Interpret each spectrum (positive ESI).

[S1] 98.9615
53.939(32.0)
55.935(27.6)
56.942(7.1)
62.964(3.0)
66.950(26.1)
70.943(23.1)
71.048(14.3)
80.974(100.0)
Likely inorganic or metal-containing ion. Confidence 0.80.

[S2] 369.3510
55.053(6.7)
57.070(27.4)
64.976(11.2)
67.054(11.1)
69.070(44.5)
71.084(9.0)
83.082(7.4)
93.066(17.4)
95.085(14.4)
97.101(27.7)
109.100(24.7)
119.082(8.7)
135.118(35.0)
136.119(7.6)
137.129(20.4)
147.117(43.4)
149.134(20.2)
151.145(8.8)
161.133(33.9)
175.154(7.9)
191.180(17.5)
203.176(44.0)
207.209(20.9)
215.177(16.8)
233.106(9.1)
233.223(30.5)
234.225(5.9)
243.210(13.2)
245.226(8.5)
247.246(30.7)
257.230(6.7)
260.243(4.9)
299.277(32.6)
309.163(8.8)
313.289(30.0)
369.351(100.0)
Ion formula C27H45+; adduct and structure open.

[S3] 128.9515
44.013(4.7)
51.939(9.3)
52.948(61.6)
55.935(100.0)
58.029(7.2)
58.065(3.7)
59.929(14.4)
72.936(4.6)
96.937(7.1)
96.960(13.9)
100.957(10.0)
Likely inorganic or metal-containing ion. Confidence 0.80.

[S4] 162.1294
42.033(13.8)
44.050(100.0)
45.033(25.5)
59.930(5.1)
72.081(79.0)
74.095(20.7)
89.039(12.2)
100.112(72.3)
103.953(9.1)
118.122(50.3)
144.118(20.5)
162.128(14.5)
Precursor loses H2O to 144.118. Small ions: 100.112 C6H14N+, 89.039 C7H5+.

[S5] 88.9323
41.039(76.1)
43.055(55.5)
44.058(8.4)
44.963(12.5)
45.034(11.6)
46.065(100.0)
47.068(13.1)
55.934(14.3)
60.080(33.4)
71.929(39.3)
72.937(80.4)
Probably not a sample metabolite as such: iron adduct ion, FeHO2+. Confidence 0.97.

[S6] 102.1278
41.039(33.8) [C3H5+ loss of C3H11N]
44.050(16.7) [C2H6N+ loss of C4H10]
46.029(15.2)
46.065(67.0) [C2H8N+ loss of C4H8]
57.071(10.3) [C4H9+ loss of C2H7N]
57.934(3.6)
58.065(100.0) [C3H8N+ loss of C3H8]
72.081(21.9) [C4H10N+ loss of C2H6]
74.096(54.1) [C4H12N+ loss of C2H4]
102.128(88.2) [precursor]
[M+H]+ of C6H15N, probably Triethylamine, CCN(CC)CC. Likely class: Organonitrogen compounds. Confidence 0.80.
Candidates for C6H15N [M+H]+, with the chance of each: Triethylamine, CCN(CC)CC, p=0.80 | none of these, p=0.20

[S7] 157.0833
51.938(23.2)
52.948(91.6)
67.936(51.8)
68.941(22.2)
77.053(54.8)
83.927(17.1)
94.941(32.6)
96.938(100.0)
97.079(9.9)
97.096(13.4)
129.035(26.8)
Likely inorganic or metal-containing ion. Confidence 0.80.

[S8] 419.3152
43.054(21.6) [C3H7+]
57.070(51.3) [C4H9+]
64.977(7.7)
71.085(100.0) [C5H11+]
85.100(21.3) [C6H13+]
90.976(25.0)
108.043(7.8)
149.022(37.7) [C8H5O3+]
239.073(6.2)
239.786(3.4)
282.048(5.6)
283.972(4.8)
305.915(10.0)
361.152(3.3)
368.794(3.6)
383.241(4.8)
Best ion formula, uncertain: C26H43O4+. This spectrum alone may not be enough to confirm it. Confidence 0.70.

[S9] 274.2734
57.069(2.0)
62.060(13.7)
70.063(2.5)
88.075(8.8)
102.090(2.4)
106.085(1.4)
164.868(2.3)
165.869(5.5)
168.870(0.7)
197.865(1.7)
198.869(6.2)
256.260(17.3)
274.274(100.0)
Ion formula C16H36NO2+; adduct and structure open.

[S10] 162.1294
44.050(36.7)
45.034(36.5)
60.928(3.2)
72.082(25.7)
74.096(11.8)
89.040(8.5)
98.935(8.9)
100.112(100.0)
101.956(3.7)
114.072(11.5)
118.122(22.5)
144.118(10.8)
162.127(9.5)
Precursor loses H2O to 144.118. Small ions: 100.112 C6H14N+, 74.096 C4H12N+, 44.050 C2H6N+.

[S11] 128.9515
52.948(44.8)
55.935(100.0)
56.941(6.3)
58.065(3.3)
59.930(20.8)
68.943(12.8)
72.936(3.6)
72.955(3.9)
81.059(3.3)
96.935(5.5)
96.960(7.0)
Likely inorganic or metal-containing ion. Confidence 0.80.

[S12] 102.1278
41.039(12.3) [C3H5+ loss of C3H11N]
44.051(15.2)
45.033(3.5)
46.029(12.6)
46.066(33.8) [C2H8N+ loss of C4H8]
58.065(100.0) [C3H8N+ loss of C3H8]
72.081(22.4) [C4H10N+ loss of C2H6]
74.097(71.4) [C4H12N+ loss of C2H4]
102.128(57.8) [precursor]
[M+H]+ of C6H15N, probably Triethylamine, CCN(CC)CC. Likely class: Organonitrogen compounds. Confidence 0.80.
Candidates for C6H15N [M+H]+, with the chance of each: Triethylamine, CCN(CC)CC, p=0.80 | none of these, p=0.20

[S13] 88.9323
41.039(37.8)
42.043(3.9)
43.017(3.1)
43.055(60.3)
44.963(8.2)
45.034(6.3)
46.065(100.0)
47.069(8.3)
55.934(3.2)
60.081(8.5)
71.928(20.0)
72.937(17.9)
Probably not a sample metabolite as such: iron adduct ion, FeHO2+. Confidence 0.97.

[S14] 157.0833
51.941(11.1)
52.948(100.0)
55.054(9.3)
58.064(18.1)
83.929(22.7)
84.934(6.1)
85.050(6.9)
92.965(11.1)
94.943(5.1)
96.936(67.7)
Likely inorganic or metal-containing ion. Confidence 0.80.

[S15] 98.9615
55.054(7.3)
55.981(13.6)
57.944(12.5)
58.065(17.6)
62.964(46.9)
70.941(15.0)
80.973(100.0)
Likely inorganic or metal-containing ion. Confidence 0.80.

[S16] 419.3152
41.039(6.6) [C3H5+]
43.053(5.7) [C3H7+]
57.069(17.5) [C4H9+]
71.085(100.0) [C5H11+]
72.090(5.4)
85.101(74.3) [C6H13+]
86.103(4.8)
97.102(7.5) [C7H13+]
115.054(9.1) [C9H7+]
120.087(8.9)
127.147(7.1)
149.022(98.4)
175.070(6.9)
239.074(11.7)
240.072(4.2)
272.905(4.1)
280.816(5.8)
281.043(3.8)
355.060(7.6)
Best ion formula, uncertain: C26H43O4+. This spectrum alone may not be enough to confirm it. Confidence 0.54.
Candidates for C26H42O4 [M+H]+, with the chance of each: Diisononyl phthalate, CC(C)CCCCCCOC(=O)c1ccccc1C(=O)OCCCCCCC(C)C, p=0.14 | Maxacalcitol, C=C1C(=CC=C2CCCC3(C)C2CCC3C(C)OCCC(C)(C)O)CC(O)CC1O, p=0.10 | Bis(3,5,5-trimethylhexyl) phthalate, CC(CCOC(=O)c1ccccc1C(=O)OCCC(C)CC(C)(C)C)CC(C)(C)C, p=0.04 | Dinonyl phthalate, CCCCCCCCCOC(=O)c1ccccc1C(=O)OCCCCCCCCC, p=0.03 | none of these, p=0.69

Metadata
Species: Homo sapiens
Instrument: 6545 Q-TOF LC/MS
Study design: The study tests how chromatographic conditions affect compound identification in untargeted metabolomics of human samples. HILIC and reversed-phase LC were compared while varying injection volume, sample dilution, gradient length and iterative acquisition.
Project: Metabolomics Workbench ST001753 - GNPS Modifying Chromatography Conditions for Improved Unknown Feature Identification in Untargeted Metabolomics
